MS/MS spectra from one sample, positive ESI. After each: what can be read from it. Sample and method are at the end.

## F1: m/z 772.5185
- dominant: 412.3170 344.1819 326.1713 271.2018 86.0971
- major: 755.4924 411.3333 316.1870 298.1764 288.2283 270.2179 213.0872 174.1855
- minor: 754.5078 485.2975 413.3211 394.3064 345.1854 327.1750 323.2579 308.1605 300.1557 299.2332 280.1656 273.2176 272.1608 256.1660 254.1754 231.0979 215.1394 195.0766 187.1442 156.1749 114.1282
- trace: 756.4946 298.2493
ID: Losses from the precursor: NH3 to 755.4924. By mass alone: 174.1855 C10H24NO+, 156.1749 C10H22N+, 114.1282 C7H16N+, 86.0971 C5H12N+. Often a marker: 86.0971 (leucine or isoleucine immonium); isomers are possible. Eluted at 39.3 min.

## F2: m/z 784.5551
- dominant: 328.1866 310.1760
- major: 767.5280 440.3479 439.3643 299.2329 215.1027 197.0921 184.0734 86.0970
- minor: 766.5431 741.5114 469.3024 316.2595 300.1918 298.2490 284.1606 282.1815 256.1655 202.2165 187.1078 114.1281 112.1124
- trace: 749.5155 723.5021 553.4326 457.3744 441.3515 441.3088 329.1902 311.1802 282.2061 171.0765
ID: By mass alone: 114.1281 C7H16N+, 112.1124 C7H14N+, 86.0970 C5H12N+. Eluted at 39.4 min.

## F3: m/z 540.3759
- dominant: 227.1390 [C11H19N2O3+] 226.1550 [C11H20N3O2+]
- major: 506.3227 324.1555 [C15H22N3O5+] 297.2173 [C16H29N2O3+] 244.1656 [C11H22N3O3+] 241.1799 [C14H25O3+] 209.1286 [C11H17N2O2+] 183.1745 [C12H23O+] 101.0714 [C4H9N2O+] 87.0559 [C3H7N2O+]
- minor: 425.2760 [C21H37N4O5+] 307.1290 306.1449 269.2224 [C15H29N2O2+] 252.1958 [C15H26NO2+] 226.0823 [C9H12N3O4+] 116.1073 [C6H14NO+] 109.1016 [C8H13+] 95.0860 [C7H11+] 84.0450 [C4H6NO+]
- trace: 488.3127 460.3172 407.2651 325.1591 325.1395 323.1708 314.2439 182.1176 181.1336 133.0861 89.0603 85.1018 83.0862 81.0705 71.0863
ID: Tentatively CCCCCCCCCCCC(=O)NC(CC(N)=O)C(=O)NC(CCC(N)=O)C(=O)NC(C=O)CC(C)C or a related isomer (C27H49N5O6, [M+H]+). Likely class: Carboxylic acids and derivatives. Estimated probability 0.57. Eluted at 39.2 min.
Candidates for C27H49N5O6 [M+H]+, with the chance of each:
  CCCCCCCCCCCC(=O)NC(CC(N)=O)C(=O)NC(CCC(N)=O)C(=O)NC(C=O)CC(C)C, p=57%
  none of these, p=43%

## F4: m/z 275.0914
- dominant: 257.0807 [C15H13O4+ (loss of H2O)]
- major: 275.0912 [precursor]
- minor: 229.0496 [C13H9O4+ (loss of C2H6O)]
- trace: 258.0843 247.0602
ID: Ion C15H15O5+, likely [M+H]+ of C15H14O5; structure open. Estimated probability 0.87. Eluted at 39.0 min.

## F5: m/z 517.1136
- dominant: 517.1129 [precursor]
- major: 394.0680 393.0604 [C21H13O8+]
- minor: 499.1021 471.1076 [C27H19O8+ (loss of CH2O2)] 365.0653 271.0601 [C15H11O5+]
- trace: 395.0746 380.0524 379.0809 379.0454 [C20H11O8+] 378.0732 364.0927 364.0575 363.0497 362.0780 351.0499 259.0598 257.0445 [C14H9O5+]
ID: Ion C28H21O10+, likely [M+H]+ of C28H20O10; structure open. This scan alone may not settle the call. Estimated probability 0.86. Eluted at 39.4 min.

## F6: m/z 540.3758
- dominant: 241.1797 227.1389 [C11H19N2O3+] 226.1549 [C11H20N3O2+]
- major: 506.3224 324.1552 297.2172 244.1655 [C11H22N3O3+] 209.1284 [C11H17N2O2+] 183.1744 [C12H23O+] 101.0714 [C4H9N2O+] 87.0559 [C3H7N2O+]
- minor: 307.1288 306.1448 269.2223 252.1956 226.0824 [C9H12N3O4+] 210.1127 [C11H16NO3+] 133.0860 116.1072 [C6H14NO+] 109.1015 [C8H13+] 95.0860 [C7H11+] 89.0602 84.0450 [C4H6NO+]
- trace: 522.3651 488.3120 460.3163 425.2762 408.2490 325.1584 325.1389 323.1718 243.1089 242.1832 181.1337 115.0504 71.0862
ID: Tentatively CCCCCCCCCCCC(=O)NC(CC(N)=O)C(=O)NC(CCC(N)=O)C(=O)NC(C=O)CC(C)C or a related isomer (C27H49N5O6, [M+H]+). Likely class: Carboxylic acids and derivatives. Estimated probability 0.57. Eluted at 38.9 min.
Candidates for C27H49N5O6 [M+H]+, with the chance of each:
  CCCCCCCCCCCC(=O)NC(CC(N)=O)C(=O)NC(CCC(N)=O)C(=O)NC(C=O)CC(C)C, p=57%
  none of these, p=43%

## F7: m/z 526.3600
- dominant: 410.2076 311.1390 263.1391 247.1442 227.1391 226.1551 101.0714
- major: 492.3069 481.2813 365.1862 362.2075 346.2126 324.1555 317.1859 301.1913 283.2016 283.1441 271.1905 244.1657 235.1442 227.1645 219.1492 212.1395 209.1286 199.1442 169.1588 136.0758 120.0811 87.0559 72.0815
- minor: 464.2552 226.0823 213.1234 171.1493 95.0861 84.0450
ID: By mass alone: 136.0758 C8H10NO+, 120.0811 C8H10N+, 101.0714 C4H9N2O+, 95.0861 C7H11+, 87.0559 C3H7N2O+, 84.0450 C4H6NO+, 72.0815 C4H10N+. Often a marker: 136.0758 (tyrosine immonium), 120.0811 (phenylalanine immonium); isomers are possible. Eluted at 39.2 min.

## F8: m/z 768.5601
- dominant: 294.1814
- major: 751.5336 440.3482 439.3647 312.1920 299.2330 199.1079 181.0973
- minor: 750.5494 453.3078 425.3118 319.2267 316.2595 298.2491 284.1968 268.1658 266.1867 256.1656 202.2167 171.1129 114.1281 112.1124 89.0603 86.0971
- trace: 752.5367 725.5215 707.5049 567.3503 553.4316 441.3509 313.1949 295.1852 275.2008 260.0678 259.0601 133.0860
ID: By mass alone: 114.1281 C7H16N+, 112.1124 C7H14N+, 86.0971 C5H12N+. Eluted at 39.3 min.

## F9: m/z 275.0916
- dominant: 257.0807 [C15H13O4+ (loss of H2O)]
- major: 275.0913 [precursor] 229.0496 [C13H9O4+ (loss of C2H6O)]
- minor: 258.0842 247.0601 [C13H11O5+ (loss of C2H4)] 215.1795
- trace: 257.1898 131.0857
ID: Ion C15H15O5+, likely [M+H]+ of C15H14O5; structure open. This scan alone may not settle the call. Estimated probability 0.81. Eluted at 39.3 min.

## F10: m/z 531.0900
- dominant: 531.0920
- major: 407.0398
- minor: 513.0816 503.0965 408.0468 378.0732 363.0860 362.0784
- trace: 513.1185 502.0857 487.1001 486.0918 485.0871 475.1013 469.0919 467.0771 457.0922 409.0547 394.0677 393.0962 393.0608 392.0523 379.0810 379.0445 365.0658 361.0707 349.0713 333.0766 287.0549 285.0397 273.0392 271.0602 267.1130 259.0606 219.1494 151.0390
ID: Losses from the precursor: H2O to 513.0816, CO to 503.0965, CH2O2 to 485.0871. Ranked ion formulas (unconfirmed): C26H20NaO11+ 0.75; C22H24ClO13+ 0.13. Top candidate: [M+Na]+ of C26H20O11. Assuming C26H20NaO11+: fragment formulas: 513.0816 C26H18NaO10+, 503.0965 C25H20NaO10+, 485.0871 C25H18NaO9+, 475.1013 C24H20NaO9+, 409.0547 C19H14NaO9+, 379.0445 C18H12NaO8+, 363.0860 C19H16NaO6+, 349.0713 C20H13O6+, 287.0549 C15H11O6+, 259.0606 C14H11O5+, 151.0390 C8H7O3+. Eluted at 39.3 min.

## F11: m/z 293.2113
- dominant: 275.2006 [C18H27O2+ (loss of H2O)] 163.1482 [C12H19+] 157.0496
- major: 293.2111 [precursor] 257.1900 [C18H25O+ (loss of 2 H2O)] 239.1794 [C18H23+ (loss of 3 H2O)] 215.1796 [C16H23+ (loss of C2H6O3)] 203.0915 119.0859 [C9H11+] 107.0859 [C8H11+] 93.0704 [C7H9+] 81.0705 [C6H9+]
- minor: 276.2041 275.0551 247.2057 [C17H27O+ (loss of CH2O2)] 229.1952 [C17H25+ (loss of CH2O2 + H2O)] 205.1224 [C13H17O2+ (loss of C5H12O)] 187.1119 169.1013 161.1326 [C12H17+] 159.1169 [C12H15+] 147.1169 [C11H15+] 145.1012 [C11H13+] 135.1170 [C10H15+] 133.1013 [C10H13+] 131.0857 [C10H11+] 125.0599 [C7H9O2+] 123.1171 [C9H15+] 121.1015 [C9H13+] 115.0393 [C5H7O3+] 113.0964 [C7H13O+] 109.1016 [C8H13+] 105.0703 [C8H9+] 101.0602 [C5H9O2+] 95.0861 [C7H11+] 67.0550 [C5H7+]
ID: Tentative composition C18H29O3+. Estimated probability 0.79. Eluted at 39.3 min.

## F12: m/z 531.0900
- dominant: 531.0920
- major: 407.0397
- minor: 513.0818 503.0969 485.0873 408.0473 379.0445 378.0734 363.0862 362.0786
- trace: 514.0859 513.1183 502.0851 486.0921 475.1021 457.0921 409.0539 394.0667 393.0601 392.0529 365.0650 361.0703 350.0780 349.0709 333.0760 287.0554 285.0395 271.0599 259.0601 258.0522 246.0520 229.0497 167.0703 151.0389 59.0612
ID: Losses from the precursor: H2O to 513.0818, CO to 503.0969. Ranked ion formulas (unconfirmed): C26H20NaO11+ 0.73; C22H24ClO13+ 0.13. Top candidate: [M+Na]+ of C26H20O11. Assuming C26H20NaO11+: fragments: 513.0818 C26H18NaO10+, 503.0969 C25H20NaO10+, 485.0873 C25H18NaO9+, 409.0539 C19H14NaO9+, 393.0601 C19H14NaO8+, 379.0445 C18H12NaO8+, 363.0862 C19H16NaO6+, 287.0554 C15H11O6+, 259.0601 C14H11O5+. Eluted at 39.0 min.

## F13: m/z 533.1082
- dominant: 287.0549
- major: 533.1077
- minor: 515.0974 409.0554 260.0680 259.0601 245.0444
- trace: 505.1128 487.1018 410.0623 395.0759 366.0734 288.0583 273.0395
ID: Ion C28H21O11+, likely [M+H]+ of C28H20O11; structure open. Eluted at 39.0 min.

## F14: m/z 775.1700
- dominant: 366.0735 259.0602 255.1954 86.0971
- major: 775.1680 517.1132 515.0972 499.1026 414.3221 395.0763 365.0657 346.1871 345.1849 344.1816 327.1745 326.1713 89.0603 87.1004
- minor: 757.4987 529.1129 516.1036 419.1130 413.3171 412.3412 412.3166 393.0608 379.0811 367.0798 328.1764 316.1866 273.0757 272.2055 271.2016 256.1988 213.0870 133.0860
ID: By mass alone: 133.0860 C6H13O3+, 89.0603 C4H9O2+, 86.0971 C5H12N+. Often a marker: 89.0603 (polyethylene glycol unit), 86.0971 (leucine or isoleucine immonium); isomers are possible. Eluted at 39.4 min.

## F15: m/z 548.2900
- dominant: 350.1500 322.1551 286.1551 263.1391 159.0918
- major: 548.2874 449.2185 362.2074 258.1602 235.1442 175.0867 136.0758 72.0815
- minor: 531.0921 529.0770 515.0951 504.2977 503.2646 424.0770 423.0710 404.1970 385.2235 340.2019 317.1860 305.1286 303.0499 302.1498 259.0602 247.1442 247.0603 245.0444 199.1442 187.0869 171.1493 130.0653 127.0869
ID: By mass alone: 159.0918 C10H11N2+, 136.0758 C8H10NO+, 130.0653 C9H8N+, 127.0869 C6H11N2O+, 72.0815 C4H10N+. Often a marker: 159.0918 (tryptophan immonium), 136.0758 (tyrosine immonium); isomers are possible. Ranked ion formulas (unconfirmed): C27H42N5O5S+ 0.11. Eluted at 38.8 min.

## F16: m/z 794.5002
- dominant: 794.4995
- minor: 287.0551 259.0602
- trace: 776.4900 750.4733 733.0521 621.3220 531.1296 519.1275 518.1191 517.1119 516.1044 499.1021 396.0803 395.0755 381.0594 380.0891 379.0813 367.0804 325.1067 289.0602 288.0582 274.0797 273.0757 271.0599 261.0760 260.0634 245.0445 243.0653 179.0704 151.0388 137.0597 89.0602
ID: Losses from the precursor: H2O to 776.4900. By mass alone: 89.0602 C4H9O2+. Eluted at 39.1 min.

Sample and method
Organism or sample type: Aspergillus nidulans
MS platform: Q Exactive
Preparation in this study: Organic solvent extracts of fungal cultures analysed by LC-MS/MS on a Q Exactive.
This injection: extract: organic solvent extract; strain: FGSC A4; genotype: rpdA knockdown
Title: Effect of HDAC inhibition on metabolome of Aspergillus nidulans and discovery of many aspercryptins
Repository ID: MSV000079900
